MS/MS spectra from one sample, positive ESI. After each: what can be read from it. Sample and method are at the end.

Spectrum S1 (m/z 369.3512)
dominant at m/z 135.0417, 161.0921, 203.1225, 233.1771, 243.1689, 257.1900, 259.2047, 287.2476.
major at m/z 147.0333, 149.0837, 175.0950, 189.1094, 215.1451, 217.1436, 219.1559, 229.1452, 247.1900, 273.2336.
Composition C27H45+; not identified further. A better scan would help confirm this. Much of the strong signal is not assigned to this ion. Retention time: 4386 s.

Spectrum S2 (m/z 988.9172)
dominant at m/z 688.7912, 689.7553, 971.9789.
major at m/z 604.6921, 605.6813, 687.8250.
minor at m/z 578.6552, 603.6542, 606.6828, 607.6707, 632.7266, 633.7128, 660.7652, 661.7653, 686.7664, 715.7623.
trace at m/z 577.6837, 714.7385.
Best ion formula, uncertain: C63H120NO6+. What was isolated is the M+2 isotope of that ion. Retention time: 4385 s.

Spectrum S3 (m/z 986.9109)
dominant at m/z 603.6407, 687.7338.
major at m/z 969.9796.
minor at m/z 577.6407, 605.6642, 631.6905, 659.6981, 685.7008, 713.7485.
Composition C63H120NO6+; not identified further. A better scan would help confirm this. Retention time: 4381 s.

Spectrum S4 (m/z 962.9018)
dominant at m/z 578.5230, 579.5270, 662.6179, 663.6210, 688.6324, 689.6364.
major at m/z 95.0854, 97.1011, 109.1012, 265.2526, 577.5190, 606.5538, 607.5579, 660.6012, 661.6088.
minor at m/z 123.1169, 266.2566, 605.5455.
Best ion formula, uncertain: C61H118NO6+. What was isolated is the M+2 isotope of that ion. Retention time: 4384 s.

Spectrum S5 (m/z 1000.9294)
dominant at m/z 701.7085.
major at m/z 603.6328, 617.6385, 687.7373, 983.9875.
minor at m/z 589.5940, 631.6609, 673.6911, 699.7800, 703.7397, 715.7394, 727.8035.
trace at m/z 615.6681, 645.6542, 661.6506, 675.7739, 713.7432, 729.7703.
Best ion formula, uncertain: C64H122NO6+. Retention time: 4405 s.

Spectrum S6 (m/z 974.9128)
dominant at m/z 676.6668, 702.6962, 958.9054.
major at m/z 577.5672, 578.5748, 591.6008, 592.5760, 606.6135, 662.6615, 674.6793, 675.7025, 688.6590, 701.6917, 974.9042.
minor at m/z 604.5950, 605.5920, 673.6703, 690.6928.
Best ion formula, uncertain: C62H120NO6+. Retention time: 4401 s.

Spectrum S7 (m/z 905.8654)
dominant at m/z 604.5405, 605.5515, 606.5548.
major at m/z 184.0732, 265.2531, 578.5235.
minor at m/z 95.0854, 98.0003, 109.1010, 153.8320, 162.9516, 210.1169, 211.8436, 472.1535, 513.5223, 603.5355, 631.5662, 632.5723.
Best ion formula, uncertain: C57H113N2O5+. A better scan would help confirm this. Retention time: 4380 s.

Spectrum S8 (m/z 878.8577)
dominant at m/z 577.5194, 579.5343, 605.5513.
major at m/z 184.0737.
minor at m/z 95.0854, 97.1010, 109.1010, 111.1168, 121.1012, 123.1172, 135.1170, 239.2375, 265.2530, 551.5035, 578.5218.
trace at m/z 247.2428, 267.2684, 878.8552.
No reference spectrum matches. No formula scored well. Low-mass fragments fit 135.1170 C10H15+, 123.1172 C9H15+, 121.1012 C9H13+, 111.1168 C8H15+, 109.1010 C8H13+, 97.1010 C7H13+, 95.0854 C7H11+. Retention time: 4393 s.

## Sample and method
Organism or sample type: Homo sapiens
Acquired on: LTQ Orbitrap Velos
Study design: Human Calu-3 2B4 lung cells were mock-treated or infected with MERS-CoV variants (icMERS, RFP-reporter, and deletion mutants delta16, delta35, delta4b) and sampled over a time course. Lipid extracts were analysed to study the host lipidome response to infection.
Time: 0 hours
Material: Calu-3 2B4 cells
Method: lipidomics, positive mode
Treatment: MERS-CoV delta16 mutant infection
Study: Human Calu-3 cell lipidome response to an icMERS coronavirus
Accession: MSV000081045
